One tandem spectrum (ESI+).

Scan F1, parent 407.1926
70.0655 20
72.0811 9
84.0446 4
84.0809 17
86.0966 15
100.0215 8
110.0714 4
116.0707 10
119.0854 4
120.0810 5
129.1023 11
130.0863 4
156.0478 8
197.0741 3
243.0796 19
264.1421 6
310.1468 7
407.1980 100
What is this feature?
Small ions: 120.0810 C8H10N+, 119.0854 C9H11+, 116.0707 C5H10NO2+, 86.0966 C5H12N+, 84.0809 C5H10N+, 84.0446 C4H6NO+, 72.0811 C4H10N+, 70.0655 C4H8N+. Often a marker: 120.0810 (phenylalanine immonium), 86.0966 (leucine or isoleucine immonium), 84.0809 (lysine or pipecolate immonium); isomers are possible. Eluted at 2.0 min.

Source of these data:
Species: Mus musculus
Acquired on: Q Exactive
Study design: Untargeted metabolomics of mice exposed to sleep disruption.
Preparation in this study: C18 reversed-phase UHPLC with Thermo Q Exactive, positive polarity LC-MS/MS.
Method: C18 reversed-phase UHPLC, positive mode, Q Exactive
Treatment: sleep disruption (group not specified)
Strain: C57BL/6N
Study: ONR MouseStudy
